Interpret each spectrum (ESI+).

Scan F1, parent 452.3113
100.1120, 1000 <C6H14N+>
212.1279, 551 <C11H18NO3+>
184.1330, 422 <C10H18NO2+>
70.0651, 226 <C4H8N+>
452.3120, 123 <C24H42N3O5+ precursor>
242.0920, 61 <C13H12N3O2+>
95.0854, 51 <C7H11+>
213.1309, 48
69.0699, 43 <C5H9+>
Result: Likely formula C24H41N3O5 ([M+H]+, ion C24H42N3O5+). Class: Peptidomimetics. (p = 0.79). It comes off at 297 s.

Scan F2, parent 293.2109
257.0804, 1000
275.2001, 709 <C18H27O2+ (H2O lost)>
142.0861, 463
293.2105, 417 <C18H29O3+ precursor>
275.0910, 315
229.0856, 231
81.0698, 219 <C6H9+>
95.0854, 179 <C7H11+ (C11H18O3 lost)>
147.1166, 172 <C11H15+ (C7H14O3 lost)>
121.1009, 159
Result: The ion is C18H29O3+. (p = 1.00). It comes off at 302 s.

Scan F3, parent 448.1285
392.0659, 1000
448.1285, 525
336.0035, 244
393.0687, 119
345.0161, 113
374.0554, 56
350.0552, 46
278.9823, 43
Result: Reads as metal adduct ion. (p = 0.50). It comes off at 303 s.

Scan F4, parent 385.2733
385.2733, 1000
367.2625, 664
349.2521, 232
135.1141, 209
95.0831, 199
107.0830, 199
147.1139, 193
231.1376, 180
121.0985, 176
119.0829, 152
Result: The ion is C25H37O3+. This scan alone may not settle the call. It comes off at 303 s.

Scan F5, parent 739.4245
85.0283, 1000 <C4H5O2+>
253.1946, 654 <C19H25+>
129.0544, 468 <C6H9O3+>
71.0491, 409 <C4H7O+>
271.2052, 234 <C19H27O+>
147.0649, 208 <C6H11O4+>
157.1009, 187 <C12H13+>
721.4138, 175 <C39H61O12+ (H2O lost)>
147.1166, 103 <C11H15+>
579.3151, 94 <C31H47O10+ (C8H16O3 lost)>
Result: [M+H]+ of C39H62O13; a weak lead is CC1OC(OC2C(OC3CCC4(C)C(=CCC5C4CCC4(C)C5CC5OC6(CCC(CO)CO6)C(C)C54)C3)OC(CO)C(O)C2O)C(O)C(O)C1O or something close to it. Class: Steroids and steroid derivatives. (p = 0.52). It comes off at 304 s.

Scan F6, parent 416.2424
255.2012, 1000
254.1980, 917
253.1947, 562 <C19H25+ (C5H9NO5 lost)>
188.0551, 549 <C7H10NO5+>
397.3004, 453
159.1169, 330 <C12H15+>
398.2271, 307
416.2421, 306 <C24H34NO5+ precursor>
173.1326, 306 <C13H17+>
271.2053, 295 <C19H27O+ (C5H7NO4 lost)>
Result: Likely formula C24H33NO5 ([M+H]+, ion C24H34NO5+). (p = 0.93). It comes off at 304 s.

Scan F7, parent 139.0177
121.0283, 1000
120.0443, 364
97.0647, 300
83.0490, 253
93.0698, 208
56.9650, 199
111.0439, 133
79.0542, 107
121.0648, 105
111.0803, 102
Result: Reads as calcium adduct ion (CaC4H7N2O+). This scan alone may not settle the call. (p = 0.77). It comes off at 306 s.

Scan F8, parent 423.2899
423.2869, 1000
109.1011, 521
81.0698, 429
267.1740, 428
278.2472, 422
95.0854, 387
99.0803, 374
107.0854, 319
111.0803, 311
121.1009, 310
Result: By mass alone: 111.0803 C7H11O+, 109.1011 C8H13+, 107.0854 C8H11+, 99.0803 C6H11O+, 95.0854 C7H11+, 81.0698 C6H9+. It comes off at 306 s.

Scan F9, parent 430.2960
271.2054, 1000 <C19H27O+ (C7H13NO3 lost)>
214.1071, 892 <C10H16NO4+>
412.2850, 750 <C26H38NO3+ (H2O lost)>
253.1948, 544 <C19H25+ (C7H15NO4 lost)>
413.3032, 404
170.1174, 255 <C9H16NO2+>
430.2985, 222 <C26H40NO4+ precursor>
182.1174, 214 <C10H16NO2+>
157.1010, 175 <C12H13+>
411.2884, 161
Result: Tentatively CCC(C)c1c(O)c(C(=O)C2C3C(C)CC(C)CC3C=CC2C2(C)OC2C)c(O)n1C (C26H39NO4, [M+H]+). (p = 0.55). It comes off at 313 s.
Candidates for C26H39NO4 [M+H]+, with the chance of each: CCC(C)c1c(O)c(C(=O)C2C3C(C)CC(C)CC3C=CC2C2(C)OC2C)c(O)n1C: 0.55; C=C(C(C)O)C1C=CC2CC(C)CC(C)C2C1C(O)=C1C(=O)C(C(C)CC)N(C)C1=O: 0.06; CC1=CC2CC(C)CC(C)C2C(C(=O)C2=C(O)C(C(C)C)N(C)C2=O)C1C1(C)OC1C: 0.05; CC(C)CC1C(=O)C(=C(O)C2C3C(C)CC(C)CC3C=CC2C2(C)OC2C)C(=O)N1C: 0.03; something else: 0.31

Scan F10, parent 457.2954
457.2935, 1000 <C28H41O5+ precursor>
95.0854, 706 <C7H11+>
439.2845, 561 <C28H39O4+ (H2O lost)>
123.1166, 555 <C9H15+>
81.0698, 504 <C6H9+>
109.1011, 430 <C8H13+>
83.0854, 419 <C6H11+>
99.0439, 380 <C5H7O2+>
107.0854, 344 <C8H11+>
421.2737, 327 <C28H37O3+ (2 H2O lost)>
Result: Tentative composition C28H41O5+. (p = 0.75). It comes off at 318 s.

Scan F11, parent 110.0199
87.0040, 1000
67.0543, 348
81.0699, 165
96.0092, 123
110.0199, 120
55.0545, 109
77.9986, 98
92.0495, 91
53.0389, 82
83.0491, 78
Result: Unknown. It comes off at 319 s.

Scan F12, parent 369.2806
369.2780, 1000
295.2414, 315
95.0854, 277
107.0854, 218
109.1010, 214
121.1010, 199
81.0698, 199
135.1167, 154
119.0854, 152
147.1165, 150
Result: By mass alone: 147.1165 C11H15+, 135.1167 C10H15+, 119.0854 C9H11+, 109.1010 C8H13+, 107.0854 C8H11+, 95.0854 C7H11+, 81.0698 C6H9+. It comes off at 321 s.

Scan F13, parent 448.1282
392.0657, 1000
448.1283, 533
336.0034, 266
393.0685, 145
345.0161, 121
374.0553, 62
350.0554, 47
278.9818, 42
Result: Reads as metal adduct ion. (p = 0.50). It comes off at 328 s.

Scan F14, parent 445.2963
445.2940, 1000 <C27H41O5+ precursor>
409.2729, 948 <C27H37O3+ (2 H2O lost)>
267.1740, 932 <C19H23O+ (C8H18O4 lost)>
85.0647, 817 <C5H9O+>
113.0595, 721 <C6H9O2+>
427.2832, 718 <C27H39O4+ (H2O lost)>
297.2208, 628 <C21H29O+ (C6H12O4 lost)>
391.2623, 288 <C27H35O2+ (3 H2O lost)>
351.2311, 244 <C24H31O2+ (C3H10O3 lost)>
95.0490, 213 <C6H7O+>
Result: Likely formula C27H40O5 ([M+H]+, ion C27H41O5+). (p = 0.88). It comes off at 335 s.

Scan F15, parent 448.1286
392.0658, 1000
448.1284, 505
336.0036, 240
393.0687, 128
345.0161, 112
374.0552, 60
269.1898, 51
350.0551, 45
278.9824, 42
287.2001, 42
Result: Reads as metal adduct ion. (p = 0.50). It comes off at 338 s.

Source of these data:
Organism or sample type: Alternaria
Acquired on: Q Exactive
Sample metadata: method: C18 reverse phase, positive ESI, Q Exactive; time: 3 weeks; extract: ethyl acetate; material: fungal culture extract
Study: Chemical and Genetic Fungal Diversity
Repository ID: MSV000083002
